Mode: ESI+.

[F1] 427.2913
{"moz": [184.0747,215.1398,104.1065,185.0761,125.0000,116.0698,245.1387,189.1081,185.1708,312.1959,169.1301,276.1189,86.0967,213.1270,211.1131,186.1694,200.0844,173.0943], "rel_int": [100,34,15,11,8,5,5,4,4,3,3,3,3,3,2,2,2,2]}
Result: Low-mass fragments fit 116.0698 C5H10NO2+, 104.1065 C5H14NO+. RT 3.3 min.

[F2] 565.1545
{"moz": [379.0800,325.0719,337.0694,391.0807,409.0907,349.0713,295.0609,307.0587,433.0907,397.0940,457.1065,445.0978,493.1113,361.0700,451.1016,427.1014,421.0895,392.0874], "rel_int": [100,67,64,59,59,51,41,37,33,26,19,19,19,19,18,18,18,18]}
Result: Assigned ions: 493.1113 C26H21O10+, 451.1016 C24H19O9+, 445.0978 C18H21O13+, 433.0907 C24H17O8+, 337.0694 C19H13O6+, 307.0587 C18H11O5+. The ion is C26H29O14+. RT 3.4 min.

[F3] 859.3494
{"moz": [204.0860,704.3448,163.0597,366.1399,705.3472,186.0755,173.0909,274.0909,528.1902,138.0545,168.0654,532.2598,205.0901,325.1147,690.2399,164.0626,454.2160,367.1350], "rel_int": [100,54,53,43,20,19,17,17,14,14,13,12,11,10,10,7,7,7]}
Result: Low-mass fragments fit 173.0909 C7H13N2O3+, 163.0597 C6H11O5+, 138.0545 C7H8NO2+. RT 2.5 min.

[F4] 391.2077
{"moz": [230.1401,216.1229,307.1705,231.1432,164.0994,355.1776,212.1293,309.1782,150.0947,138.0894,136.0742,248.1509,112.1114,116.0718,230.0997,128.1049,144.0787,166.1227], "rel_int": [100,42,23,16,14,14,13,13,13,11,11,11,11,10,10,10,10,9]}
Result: Low-mass fragments fit 166.1227 C10H16NO+, 112.1114 C7H14N+. RT 2.7 min.

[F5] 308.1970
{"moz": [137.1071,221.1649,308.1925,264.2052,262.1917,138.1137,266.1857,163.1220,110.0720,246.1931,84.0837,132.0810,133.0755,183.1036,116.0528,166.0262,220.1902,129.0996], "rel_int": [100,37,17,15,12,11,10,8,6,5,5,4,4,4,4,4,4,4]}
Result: Neutral losses: C2H2O to 266.1857, CH2O2 to 262.1917. Likely formula C16H25N3O3 ([M+H]+, ion C16H26N3O3+). A better scan would help confirm this. Confidence 0.73. RT 2.5 min.

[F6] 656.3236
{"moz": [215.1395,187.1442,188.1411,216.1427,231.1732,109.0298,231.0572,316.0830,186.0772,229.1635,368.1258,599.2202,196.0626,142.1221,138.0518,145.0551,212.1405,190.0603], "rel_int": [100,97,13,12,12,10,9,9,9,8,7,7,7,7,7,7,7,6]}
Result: Tentative composition C28H46N7O11+. This ion alone may not settle the call. Confidence 0.53. RT 2.6 min.

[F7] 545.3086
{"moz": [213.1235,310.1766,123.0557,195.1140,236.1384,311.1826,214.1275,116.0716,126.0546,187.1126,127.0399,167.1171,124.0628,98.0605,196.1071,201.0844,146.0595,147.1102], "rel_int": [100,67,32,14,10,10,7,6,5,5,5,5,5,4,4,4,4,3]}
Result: Fragment formulas: 236.1384 C12H18N3O2+, 213.1235 C10H17N2O3+, 126.0546 C6H8NO2+, 123.0557 C6H7N2O+. Likely formula C27H40N6O6 ([M+H]+, ion C27H41N6O6+). Confidence 0.76. RT 3.2 min.

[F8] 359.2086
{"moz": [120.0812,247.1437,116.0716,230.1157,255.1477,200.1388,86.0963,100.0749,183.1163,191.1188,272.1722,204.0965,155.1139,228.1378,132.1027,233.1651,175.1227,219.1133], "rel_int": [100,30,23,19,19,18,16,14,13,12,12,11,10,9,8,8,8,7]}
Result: Low-mass fragments fit 86.0963 C5H12N+. RT 3.4 min.

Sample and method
Sample origin: Mus musculus
Instrument: maXis
Preparation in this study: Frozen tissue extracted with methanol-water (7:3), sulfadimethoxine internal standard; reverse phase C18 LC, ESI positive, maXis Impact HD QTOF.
Study design: Antibiotic-treated mice were gavaged with individual bile acids (glycocholic, taurocholic, tyrosocholic, or a phenylalanocholic/leucocholic/tyrosocholic mix) or vehicle. Tissues and blood from many body sites were profiled by LC-MS to map bile acid distribution.
Method: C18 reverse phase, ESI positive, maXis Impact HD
Health: healthy
Extract: methanol-water (7:3)
Treatment: vehicle gavage
Material: feces
Background: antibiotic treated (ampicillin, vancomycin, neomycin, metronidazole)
Project: Antibiotic Mice All Tissue
